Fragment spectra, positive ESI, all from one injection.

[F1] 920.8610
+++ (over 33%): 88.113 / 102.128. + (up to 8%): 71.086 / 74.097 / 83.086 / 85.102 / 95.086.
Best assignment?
Ion formula probably C58H114NO6+. Observed at 30.3 min. Collision energy 30.
Annotated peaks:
  71.086: C5H11+
  85.102: C6H13+

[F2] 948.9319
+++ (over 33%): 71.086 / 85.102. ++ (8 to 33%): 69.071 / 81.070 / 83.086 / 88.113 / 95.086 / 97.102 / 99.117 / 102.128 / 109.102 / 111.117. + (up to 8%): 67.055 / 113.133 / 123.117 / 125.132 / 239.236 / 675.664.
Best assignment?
Ion formula probably C61H122NO5+. Observed at 30.3 min. Collision energy 30.
Annotated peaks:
  67.055: C5H7+
  69.071: C5H9+
  71.086: C5H11+
  81.070: C6H9+
  83.086: C6H11+
  85.102: C6H13+
  95.086: C7H11+
  97.102: C7H13+
  99.117: C7H15+
  109.102: C8H13+
  111.117: C8H15+
  113.133: C8H17+
  123.117: C9H15+
  125.132: C9H17+
  239.236: C16H31O+
  675.664: C45H87O3+

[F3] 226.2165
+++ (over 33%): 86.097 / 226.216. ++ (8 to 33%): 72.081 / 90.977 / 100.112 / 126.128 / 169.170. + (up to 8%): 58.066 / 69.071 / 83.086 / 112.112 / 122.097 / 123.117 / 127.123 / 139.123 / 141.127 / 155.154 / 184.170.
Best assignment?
Ion C14H28NO+, likely [M+H]+ of C14H27NO; structure open. Observed at 30.3 min. Collision energy 30.
Annotated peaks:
  58.066: C3H8N+
  69.071: C5H9+
  72.081: C4H10N+
  83.086: C6H11+
  86.097: C5H12N+
  100.112: C6H14N+
  112.112: C7H14N+
  122.097: C8H12N+
  123.117: C9H15+
  126.128: C8H16N+
  141.127: C9H17O+
  184.170: C11H22NO+
  226.216: C14H28NO+ precursor

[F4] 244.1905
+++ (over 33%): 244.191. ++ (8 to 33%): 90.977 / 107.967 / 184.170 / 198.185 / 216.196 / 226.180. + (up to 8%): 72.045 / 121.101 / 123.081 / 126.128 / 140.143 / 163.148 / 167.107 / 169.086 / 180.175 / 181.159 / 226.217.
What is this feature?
Ion formula C13H26NO3+; adduct and structure open. Observed at 30.3 min. Collision energy 30.
Annotated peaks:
  72.045: C3H6NO+
  121.101: C9H13+
  123.081: C8H11O+
  126.128: C8H16N+
  140.143: C9H18N+
  163.148: C12H19+
  167.107: C10H15O2+
  180.175: C12H22N+
  181.159: C12H21O+
  184.170: C11H22NO+
  198.185: C12H24NO+
  216.196: C12H26NO2+
  226.180: C13H24NO2+
  244.191: C13H26NO3+ precursor

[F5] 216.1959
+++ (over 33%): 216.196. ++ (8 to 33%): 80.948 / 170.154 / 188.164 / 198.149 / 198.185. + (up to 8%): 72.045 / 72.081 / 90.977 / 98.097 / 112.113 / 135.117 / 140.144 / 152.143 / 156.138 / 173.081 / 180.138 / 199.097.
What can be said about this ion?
Ion C12H26NO2+, likely [M+H]+ of C12H25NO2; structure open. Observed at 30.3 min. Collision energy 30.
Annotated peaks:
  72.045: C3H6NO+
  72.081: C4H10N+
  98.097: C6H12N+
  112.113: C7H14N+
  135.117: C10H15+
  140.144: C9H18N+
  152.143: C10H18N+
  156.138: C9H18NO+
  170.154: C10H20NO+
  188.164: C10H22NO2+
  198.185: C12H24NO+
  216.196: C12H26NO2+ precursor

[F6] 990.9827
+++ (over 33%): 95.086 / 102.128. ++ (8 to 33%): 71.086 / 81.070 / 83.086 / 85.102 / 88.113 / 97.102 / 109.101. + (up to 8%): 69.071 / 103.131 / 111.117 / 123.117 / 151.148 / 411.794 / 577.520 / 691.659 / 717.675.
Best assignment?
Low-mass fragments fit 123.117 C9H15+, 111.117 C8H15+, 109.101 C8H13+, 102.128 C6H16N+, 97.102 C7H13+, 95.086 C7H11+, 88.113 C5H14N+, 85.102 C6H13+, 83.086 C6H11+, 81.070 C6H9+, 71.086 C5H11+, 69.071 C5H9+. No confident formula. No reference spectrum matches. Observed at 30.3 min. Collision energy 30.

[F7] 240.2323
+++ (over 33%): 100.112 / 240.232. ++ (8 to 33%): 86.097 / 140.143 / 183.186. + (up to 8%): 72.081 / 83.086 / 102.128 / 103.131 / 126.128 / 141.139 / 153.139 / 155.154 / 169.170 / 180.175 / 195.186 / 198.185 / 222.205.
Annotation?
Ion C15H30NO+, likely [M+H]+ of C15H29NO; structure open. Observed at 30.3 min. Collision energy 30.
Annotated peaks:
  72.081: C4H10N+
  83.086: C6H11+
  86.097: C5H12N+
  100.112: C6H14N+
  102.128: C6H16N+
  126.128: C8H16N+
  140.143: C9H18N+
  180.175: C12H22N+
  198.185: C12H24NO+
  240.232: C15H30NO+ precursor

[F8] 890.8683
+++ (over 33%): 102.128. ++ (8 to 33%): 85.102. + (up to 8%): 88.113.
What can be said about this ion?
Low-mass fragments fit 102.128 C6H16N+, 88.113 C5H14N+, 85.102 C6H13+. No confident formula. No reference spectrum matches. Observed at 30.3 min. Collision energy 30.

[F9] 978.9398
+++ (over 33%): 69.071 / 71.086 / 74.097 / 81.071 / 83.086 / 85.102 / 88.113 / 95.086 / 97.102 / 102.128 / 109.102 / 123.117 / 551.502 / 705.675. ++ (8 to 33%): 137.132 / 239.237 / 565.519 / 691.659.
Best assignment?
Ion formula C62H124NO6+; adduct and structure open. Likely class: Glycerolipids. This scan alone may not settle the call. Observed at 30.3 min. Collision energy 30.
Annotated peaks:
  69.071: C5H9+
  71.086: C5H11+
  81.071: C6H9+
  83.086: C6H11+
  85.102: C6H13+
  95.086: C7H11+
  97.102: C7H13+
  109.102: C8H13+
  123.117: C9H15+
  137.132: C10H17+
  239.237: C16H31O+
  551.502: C35H67O4+
  565.519: C36H69O4+
  691.659: C45H87O4+
  705.675: C46H89O4+

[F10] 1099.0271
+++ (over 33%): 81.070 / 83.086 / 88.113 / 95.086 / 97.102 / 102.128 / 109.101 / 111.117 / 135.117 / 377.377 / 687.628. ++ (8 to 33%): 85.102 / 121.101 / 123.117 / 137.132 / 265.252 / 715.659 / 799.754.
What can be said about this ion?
Low-mass fragments fit 137.132 C10H17+, 135.117 C10H15+, 123.117 C9H15+, 121.101 C9H13+, 111.117 C8H15+, 109.101 C8H13+, 102.128 C6H16N+, 97.102 C7H13+, 95.086 C7H11+, 88.113 C5H14N+, 85.102 C6H13+, 83.086 C6H11+, 81.070 C6H9+. No confident formula. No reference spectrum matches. Observed at 30.3 min. Collision energy 30.

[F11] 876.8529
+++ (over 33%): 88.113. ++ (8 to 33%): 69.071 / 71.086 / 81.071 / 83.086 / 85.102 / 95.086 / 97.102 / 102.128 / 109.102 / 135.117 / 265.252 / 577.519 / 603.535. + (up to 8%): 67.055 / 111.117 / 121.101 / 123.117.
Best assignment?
Low-mass fragments fit 135.117 C10H15+, 121.101 C9H13+, 111.117 C8H15+, 109.102 C8H13+, 102.128 C6H16N+, 97.102 C7H13+, 95.086 C7H11+, 88.113 C5H14N+, 85.102 C6H13+, 83.086 C6H11+, 81.071 C6H9+, 71.086 C5H11+, 69.071 C5H9+, 67.055 C5H7+. No confident formula. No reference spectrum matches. Observed at 30.4 min. Collision energy 30.

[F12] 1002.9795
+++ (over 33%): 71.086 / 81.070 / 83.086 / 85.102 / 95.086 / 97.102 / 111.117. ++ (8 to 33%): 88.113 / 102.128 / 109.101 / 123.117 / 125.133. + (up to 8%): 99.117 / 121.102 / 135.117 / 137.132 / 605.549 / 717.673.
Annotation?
Low-mass fragments fit 135.117 C10H15+, 125.133 C9H17+, 123.117 C9H15+, 111.117 C8H15+, 109.101 C8H13+, 102.128 C6H16N+, 97.102 C7H13+, 95.086 C7H11+, 88.113 C5H14N+, 85.102 C6H13+, 83.086 C6H11+, 81.070 C6H9+, 71.086 C5H11+. No confident formula. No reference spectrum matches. Observed at 30.4 min. Collision energy 30.

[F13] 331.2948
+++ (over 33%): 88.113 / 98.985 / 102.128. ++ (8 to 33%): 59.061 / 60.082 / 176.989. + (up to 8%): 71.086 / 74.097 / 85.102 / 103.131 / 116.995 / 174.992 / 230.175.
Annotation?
Low-mass fragments fit 102.128 C6H16N+, 88.113 C5H14N+, 74.097 C4H12N+, 60.082 C3H10N+, 59.061 C2H7N2+. No confident formula. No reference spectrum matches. Observed at 30.4 min. Collision energy 30.

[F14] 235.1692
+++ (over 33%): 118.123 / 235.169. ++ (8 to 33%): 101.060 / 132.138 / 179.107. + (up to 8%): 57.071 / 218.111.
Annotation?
Ion C15H23O2+, likely [M+H]+ of C15H22O2; structure open. The spectrum may be mixed. Observed at 30.4 min. Collision energy 30.

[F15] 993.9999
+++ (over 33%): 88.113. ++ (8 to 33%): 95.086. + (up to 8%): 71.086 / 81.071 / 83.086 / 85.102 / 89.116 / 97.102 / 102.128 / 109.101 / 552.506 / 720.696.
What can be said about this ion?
Low-mass fragments fit 95.086 C7H11+, 88.113 C5H14N+, 81.071 C6H9+, 71.086 C5H11+. No confident formula. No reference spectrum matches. Observed at 30.4 min. Collision energy 30.

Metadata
Sample origin: Homo sapiens
Mass spectrometer: Thermo Q Exactive Orbitrap
Preparation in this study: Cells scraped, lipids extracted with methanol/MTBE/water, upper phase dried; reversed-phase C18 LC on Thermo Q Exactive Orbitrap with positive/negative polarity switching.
Sample: strain: MiaPaCa-2; extract: methanol/MTBE/water lipid extraction (upper MTBE phase); material: pancreatic cancer cells; chromatography: Reversed phase; Cadenza CD-C18 HPLC column (3.0 μm) 2.0 mm i.d. x 150 mm length (Imtakt, CD025)
Title: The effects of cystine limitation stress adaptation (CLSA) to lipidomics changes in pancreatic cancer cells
